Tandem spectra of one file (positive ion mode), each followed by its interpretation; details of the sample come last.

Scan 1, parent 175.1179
major: m/z 70.0650 [C4H8N+]
minor: m/z 68.0492, 71.0481, 71.0676, 72.0817, 74.0220, 84.0813, 88.0749, 97.0801, 98.0585, 116.0697 [C5H10NO2+ loss of CH5N3], 118.9200, 130.0964 [C5H12N3O+ loss of CH3NO], 131.0984, 154.9437, 158.0915, 175.1171 [precursor]
Interpretation: Likely Arginine, NC(N)=NCCCC(N)C(=O)O (C6H14N4O2, [M+H]+). It comes off at 0.2 min.
Ranked candidates for C6H14N4O2 [M+H]+: Arginine, NC(N)=NCCCC(N)C(=O)O 84%; something else 16%

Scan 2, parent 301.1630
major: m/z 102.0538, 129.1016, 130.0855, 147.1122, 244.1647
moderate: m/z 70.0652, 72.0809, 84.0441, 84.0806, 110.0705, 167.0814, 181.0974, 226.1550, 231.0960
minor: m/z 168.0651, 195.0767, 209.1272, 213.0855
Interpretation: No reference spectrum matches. No formula scored well. Fragments with one fitting formula: 102.0538 C4H8NO2+, 84.0806 C5H10N+, 84.0441 C4H6NO+, 72.0809 C4H10N+, 70.0652 C4H8N+. It comes off at 0.4 min.

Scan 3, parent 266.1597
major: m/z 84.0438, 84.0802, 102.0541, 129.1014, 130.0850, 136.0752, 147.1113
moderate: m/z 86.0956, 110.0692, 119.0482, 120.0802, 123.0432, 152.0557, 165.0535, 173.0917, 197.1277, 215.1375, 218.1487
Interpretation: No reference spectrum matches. No formula scored well. Fragments with one fitting formula: 147.1113 C6H15N2O2+, 102.0541 C4H8NO2+, 86.0956 C5H12N+, 84.0802 C5H10N+. It comes off at 0.4 min.

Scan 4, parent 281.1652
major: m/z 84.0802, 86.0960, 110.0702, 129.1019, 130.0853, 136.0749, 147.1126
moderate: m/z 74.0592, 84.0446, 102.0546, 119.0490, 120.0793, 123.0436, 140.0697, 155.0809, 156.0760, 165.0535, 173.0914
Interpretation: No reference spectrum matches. No formula scored well. Fragments with one fitting formula: 129.1019 C6H13N2O+, 102.0546 C4H8NO2+, 86.0960 C5H12N+, 84.0802 C5H10N+, 84.0446 C4H6NO+, 74.0592 C3H8NO+. It comes off at 0.4 min.

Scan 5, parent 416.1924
major: m/z 110.0705 [C5H8N3+], 235.1184, 279.1329 [C14H19N2O4+]
moderate: m/z 70.0647 [C4H8N+], 380.1718, 398.1819 [C20H24N5O4+ loss of H2O]
minor: m/z 111.0734, 129.1014 [C6H13N2O+], 204.1339, 217.1075 [C11H13N4O+], 236.1210, 245.1128 [C10H17N2O5+], 273.1211 [C15H17N2O3+], 274.1267 [C13H16N5O2+], 280.1357, 352.1792, 381.1743, 416.1900 [precursor]
Interpretation: [M+H]+ of C20H25N5O5; probably NC(Cc1cnc[nH]1)C(=O)N1CCCC1C(=O)NC(Cc1ccc(O)cc1)C(=O)O or a near isomer. It comes off at 0.4 min.
Ranked candidates for C20H25N5O5 [M+H]+: NC(Cc1cnc[nH]1)C(=O)N1CCCC1C(=O)NC(Cc1ccc(O)cc1)C(=O)O 74%; O=C(O)C(Cc1ccc(O)cc1)NC(=O)C(Cc1cnc[nH]1)NC(=O)C1CCCN1 4%; something else 22%

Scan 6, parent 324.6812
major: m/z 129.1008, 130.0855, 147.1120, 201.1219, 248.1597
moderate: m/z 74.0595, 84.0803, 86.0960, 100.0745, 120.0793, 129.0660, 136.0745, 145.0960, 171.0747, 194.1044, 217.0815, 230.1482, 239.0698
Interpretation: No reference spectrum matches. No formula scored well. Fragments with one fitting formula: 86.0960 C5H12N+, 84.0803 C5H10N+, 74.0595 C3H8NO+. It comes off at 0.5 min.

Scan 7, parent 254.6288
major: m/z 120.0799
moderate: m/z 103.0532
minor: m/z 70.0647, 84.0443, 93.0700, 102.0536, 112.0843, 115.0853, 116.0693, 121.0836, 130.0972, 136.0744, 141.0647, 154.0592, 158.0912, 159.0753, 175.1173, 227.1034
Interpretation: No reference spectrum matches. No formula scored well. It comes off at 0.5 min.

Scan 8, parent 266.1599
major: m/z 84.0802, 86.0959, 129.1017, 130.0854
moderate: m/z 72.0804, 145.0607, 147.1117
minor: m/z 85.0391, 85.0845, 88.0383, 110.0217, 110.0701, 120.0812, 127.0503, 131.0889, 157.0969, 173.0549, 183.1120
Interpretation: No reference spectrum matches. Formula candidates: C12H20N5O2+ (82% of fragment height). Precursor loses C6H12O6 to 86.0959. Fragments with one fitting formula: 88.0383 C3H6NO2+, 86.0959 C5H12N+, 85.0391 C3H5N2O+, 84.0802 C5H10N+, 72.0804 C4H10N+. It comes off at 0.6 min.

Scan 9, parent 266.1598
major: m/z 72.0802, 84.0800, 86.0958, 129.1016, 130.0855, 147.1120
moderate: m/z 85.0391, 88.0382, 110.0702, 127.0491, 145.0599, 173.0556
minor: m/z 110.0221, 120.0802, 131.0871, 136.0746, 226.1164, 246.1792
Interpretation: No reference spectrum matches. Formula candidates: C12H20N5O2+ (80% of fragment height). Precursor loses C6H12O6 to 86.0958. Fragments with one fitting formula: 88.0382 C3H6NO2+, 86.0958 C5H12N+, 85.0391 C3H5N2O+, 84.0800 C5H10N+, 72.0802 C4H10N+. It comes off at 0.7 min.

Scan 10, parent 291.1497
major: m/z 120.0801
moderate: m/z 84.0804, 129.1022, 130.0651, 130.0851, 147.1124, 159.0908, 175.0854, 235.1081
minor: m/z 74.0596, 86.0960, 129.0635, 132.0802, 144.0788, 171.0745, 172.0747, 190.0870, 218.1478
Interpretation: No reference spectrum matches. No formula scored well. Fragments with one fitting formula: 132.0802 C9H10N+, 130.0651 C9H8N+, 129.1022 C6H13N2O+, 86.0960 C5H12N+, 84.0804 C5H10N+, 74.0596 C3H8NO+. It comes off at 0.7 min.

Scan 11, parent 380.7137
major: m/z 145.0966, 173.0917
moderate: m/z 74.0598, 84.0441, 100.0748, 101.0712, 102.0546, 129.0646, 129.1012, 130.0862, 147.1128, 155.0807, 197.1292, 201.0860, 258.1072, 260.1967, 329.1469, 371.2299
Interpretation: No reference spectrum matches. No formula scored well. Fragments with one fitting formula: 130.0862 C6H12NO2+, 129.0646 C5H9N2O2+, 102.0546 C4H8NO2+, 101.0712 C4H9N2O+, 84.0441 C4H6NO+, 74.0598 C3H8NO+. It comes off at 0.7 min.

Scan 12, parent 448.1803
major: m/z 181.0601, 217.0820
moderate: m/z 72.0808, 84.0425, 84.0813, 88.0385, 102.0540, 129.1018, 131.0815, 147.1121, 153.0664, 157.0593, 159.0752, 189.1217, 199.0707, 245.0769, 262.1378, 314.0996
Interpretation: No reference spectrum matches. No formula scored well. Fragments with one fitting formula: 157.0593 C6H9N2O3+, 129.1018 C6H13N2O+, 102.0540 C4H8NO2+, 88.0385 C3H6NO2+, 84.0813 C5H10N+, 72.0808 C4H10N+. It comes off at 0.7 min.

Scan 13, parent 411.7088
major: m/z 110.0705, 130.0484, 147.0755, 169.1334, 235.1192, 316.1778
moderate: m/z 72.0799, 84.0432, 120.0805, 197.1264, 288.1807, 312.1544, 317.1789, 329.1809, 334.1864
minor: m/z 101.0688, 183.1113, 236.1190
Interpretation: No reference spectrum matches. No formula scored well. Fragments with one fitting formula: 169.1334 C9H17N2O+, 130.0484 C5H8NO3+, 84.0432 C4H6NO+, 72.0799 C4H10N+. It comes off at 0.7 min.

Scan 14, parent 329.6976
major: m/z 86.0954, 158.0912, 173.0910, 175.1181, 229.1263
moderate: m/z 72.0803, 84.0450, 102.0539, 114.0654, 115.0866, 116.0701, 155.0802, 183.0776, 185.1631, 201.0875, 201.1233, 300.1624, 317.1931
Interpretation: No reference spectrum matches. No formula scored well. Fragments with one fitting formula: 116.0701 C5H10NO2+, 115.0866 C5H11N2O+, 102.0539 C4H8NO2+, 86.0954 C5H12N+, 72.0803 C4H10N+. It comes off at 0.8 min.

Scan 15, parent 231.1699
major: m/z 70.0647 [C4H8N+], 86.0954 [C5H12N+]
moderate: m/z 175.0389, 213.0542, 214.0618, 229.0840
minor: m/z 69.0686 [C5H9+], 72.0818, 107.0468, 116.0704 [C5H10NO2+], 147.0438, 155.0859, 156.0801, 159.0424, 186.0634, 201.0527, 211.0758, 229.1522
Interpretation: C11H23N2O3+; most likely C11H22N2O3 as [M+H]+. No structure assigned. Class: Carboxylic acids and derivatives. It comes off at 0.8 min.

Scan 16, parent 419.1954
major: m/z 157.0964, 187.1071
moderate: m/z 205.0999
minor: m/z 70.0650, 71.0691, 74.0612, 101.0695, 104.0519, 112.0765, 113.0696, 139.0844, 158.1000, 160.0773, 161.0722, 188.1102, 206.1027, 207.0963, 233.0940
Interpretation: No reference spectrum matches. No formula scored well. Fragments with one fitting formula: 101.0695 C4H9N2O+, 70.0650 C4H8N+. It comes off at 0.8 min.

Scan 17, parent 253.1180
major: m/z 120.0801
moderate: m/z 110.0702
minor: m/z 70.0645, 84.0808 [C5H10N+], 93.0444, 103.0545 [C8H7+], 107.0467, 119.0479, 121.0839, 122.0875, 129.1034, 130.0863, 131.0463, 136.0742, 144.0797, 149.0592, 162.0905, 166.0853 [C9H12NO2+ loss of C3H5NO2]
Interpretation: [M+H]+ of C12H16N2O4; a weak lead is Ser-phe, NC(CO)C(=O)NC(Cc1ccccc1)C(=O)O or something close to it. Class: Carboxylic acids and derivatives. It comes off at 0.8 min.
Ranked candidates for C12H16N2O4 [M+H]+: Ser-phe, NC(CO)C(=O)NC(Cc1ccccc1)C(=O)O 66%; something else 34%

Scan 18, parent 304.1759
major: m/z 136.0750
moderate: m/z 70.0637, 72.0800, 86.0961, 129.1011, 130.0855, 137.0759, 147.1119, 192.1020, 244.1633
minor: m/z 84.0799, 91.0534 [C7H7+], 110.0679, 123.1176, 143.1205, 148.1151, 202.0854 [C12H12NO2+], 226.1537
Interpretation: Ion formula probably C14H26NO6+. The call may need more than this one scan. It comes off at 0.8 min.

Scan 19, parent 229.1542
major: m/z 70.0640 [C4H8N+]
moderate: m/z 175.0378, 213.0552, 214.0591
minor: m/z 86.0951 [C5H12N+], 116.0691 [C5H10NO2+], 129.0701, 131.0508, 132.0815, 145.0646, 155.0815, 159.0423, 159.0888, 170.0602, 183.0746, 185.0617, 186.0687, 211.0727
Interpretation: C11H21N2O3+; most likely C11H20N2O3 as [M+H]+. No structure assigned. Class: Carboxylic acids and derivatives. It comes off at 0.8 min.

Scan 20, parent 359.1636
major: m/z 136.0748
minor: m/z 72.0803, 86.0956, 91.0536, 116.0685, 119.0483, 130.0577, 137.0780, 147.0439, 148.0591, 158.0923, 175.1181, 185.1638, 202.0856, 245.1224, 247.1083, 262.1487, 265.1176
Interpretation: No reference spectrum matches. No formula scored well. Fragments with one fitting formula: 91.0536 C7H7+, 86.0956 C5H12N+. It comes off at 0.8 min.

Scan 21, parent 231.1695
major: m/z 72.0807 [C4H10N+]
moderate: m/z 86.0959 [C5H12N+], 116.0714, 132.1000 [C6H14NO2+ loss of C5H9NO], 175.0384, 213.0516
minor: m/z 70.0644 [C4H8N+], 84.0815, 131.0477, 132.0797 [C9H10N+ loss of C2H13NO3], 147.0434, 153.1008 [C8H13N2O+ loss of C3H10O2], 158.0892, 159.0923, 176.0423, 187.0409, 214.0612, 229.0850
Interpretation: C11H23N2O3+; most likely C11H22N2O3 as [M+H]+. No structure assigned. Class: Carboxylic acids and derivatives. It comes off at 0.8 min.
Ranked candidates for C11H22N2O3 [M+H]+: Valylleucine, CC(C)CC(NC(=O)C(N)C(C)C)C(=O)O 24%; something else 76%

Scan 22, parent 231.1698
major: m/z 86.0959 [C5H12N+]
moderate: m/z 72.0803 [C4H10N+], 120.0807
minor: m/z 70.0654, 84.0819, 87.0999, 103.0527 [C8H7+], 116.0706 [C5H10NO2+], 118.0847 [C5H12NO2+], 129.1025, 130.0842 [C6H12NO2+], 131.0504, 144.0795, 159.0430, 175.0365, 213.0537, 214.0614, 229.0836
Interpretation: [M+H]+ of C11H22N2O3; a weak lead is H-Ile-Val-OH, CCC(C)C(N)C(=O)NC(C(=O)O)C(C)C or something close to it. Class: Carboxylic acids and derivatives. It comes off at 0.9 min.
Ranked candidates for C11H22N2O3 [M+H]+: H-Ile-Val-OH, CCC(C)C(N)C(=O)NC(C(=O)O)C(C)C 10%; Leucylvaline, CC(C)CC(N)C(=O)NC(C(=O)O)C(C)C 9%; something else 81%

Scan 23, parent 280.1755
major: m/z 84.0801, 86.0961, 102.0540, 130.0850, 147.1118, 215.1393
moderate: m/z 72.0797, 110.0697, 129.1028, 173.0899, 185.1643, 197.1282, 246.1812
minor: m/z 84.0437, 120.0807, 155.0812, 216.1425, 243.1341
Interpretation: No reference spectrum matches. No formula scored well. Fragments with one fitting formula: 102.0540 C4H8NO2+, 86.0961 C5H12N+, 84.0801 C5H10N+, 72.0797 C4H10N+. It comes off at 0.9 min.

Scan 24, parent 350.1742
major: m/z 173.1279 [C8H17N2O2+]
moderate: m/z 128.1059 [C7H14NO+]
minor: m/z 72.0803 [C4H10N+], 74.0595, 84.0446, 101.0704 [C4H9N2O+], 110.0964 [C7H12N+], 112.1125, 120.0799, 126.0548, 129.1024 [C6H13N2O+], 133.0302, 150.0566 [C5H12NO2S+], 155.1176 [C8H15N2O+], 171.0773, 174.1306, 201.1223 [C9H17N2O3+], 249.1274
Interpretation: [M+H]+ of C14H27N3O5S; a weak lead is Thr-Val-Met, CSCCC(NC(=O)C(NC(=O)C(N)C(C)O)C(C)C)C(=O)O or something close to it. Class: Carboxylic acids and derivatives. It comes off at 0.9 min.
Ranked candidates for C14H27N3O5S [M+H]+: Thr-Val-Met, CSCCC(NC(=O)C(NC(=O)C(N)C(C)O)C(C)C)C(=O)O 54%; something else 46%

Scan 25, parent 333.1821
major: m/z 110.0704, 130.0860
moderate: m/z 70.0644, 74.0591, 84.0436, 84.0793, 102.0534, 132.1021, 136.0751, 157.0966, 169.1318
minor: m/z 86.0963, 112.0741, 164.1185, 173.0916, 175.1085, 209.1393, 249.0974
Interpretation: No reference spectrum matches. No formula scored well. Fragments with one fitting formula: 130.0860 C6H12NO2+, 102.0534 C4H8NO2+, 86.0963 C5H12N+, 84.0793 C5H10N+, 84.0436 C4H6NO+, 74.0591 C3H8NO+, 70.0644 C4H8N+. It comes off at 1.0 min.

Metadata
Species: Mus musculus
Instrument: maXis
Study design: Fecal metabolomics of mice in a study of how CRTAM modulation affects the balance between gut microbiota and the mucosal immune system, at baseline and during enteric Salmonella infection. Fecal samples were collected from individual mice at several days around infection, alongside extraction blanks.
Material: feces
Treatment: Salmonella infection
Method: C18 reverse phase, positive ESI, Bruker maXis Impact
Extract: 50% methanol
Time: day 15
Sex: female
Health: unhealthy (Salmonella infected)
Study: SEED - Mouse Fecal Samples
MassIVE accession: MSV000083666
